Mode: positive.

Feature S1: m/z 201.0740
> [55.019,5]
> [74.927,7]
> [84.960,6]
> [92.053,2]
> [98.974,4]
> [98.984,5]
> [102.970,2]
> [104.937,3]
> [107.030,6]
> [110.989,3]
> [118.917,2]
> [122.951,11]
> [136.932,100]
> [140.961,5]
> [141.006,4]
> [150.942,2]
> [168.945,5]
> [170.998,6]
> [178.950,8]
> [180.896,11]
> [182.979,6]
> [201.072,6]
Likely inorganic or metal-containing ion. This scan alone may not settle the call. It comes off at 5.0 min.

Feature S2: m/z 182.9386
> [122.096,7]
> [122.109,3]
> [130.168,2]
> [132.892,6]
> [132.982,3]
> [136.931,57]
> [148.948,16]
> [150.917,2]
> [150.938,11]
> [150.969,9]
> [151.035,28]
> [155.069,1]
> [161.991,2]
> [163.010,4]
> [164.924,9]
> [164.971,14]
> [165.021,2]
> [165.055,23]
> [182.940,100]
Tentative composition C5H2ClNaO2P+. This scan alone may not settle the call. It comes off at 5.1 min.

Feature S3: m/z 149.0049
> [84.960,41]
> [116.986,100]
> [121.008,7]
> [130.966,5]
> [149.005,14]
Likely inorganic or metal-containing ion. It comes off at 5.0 min.

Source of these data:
Organism or sample type: Mus musculus
MS platform: 6545 Q-TOF LC/MS
Sample: health: ARDS model; material: bronchoalveolar lavage fluid; latitude and longitude as deposited: 40.00 N, 83.02 W; treatment: LPS ARDS plus IL10 engineered EVs; extract: chloroform-methanol-water (1:3:1)
Study: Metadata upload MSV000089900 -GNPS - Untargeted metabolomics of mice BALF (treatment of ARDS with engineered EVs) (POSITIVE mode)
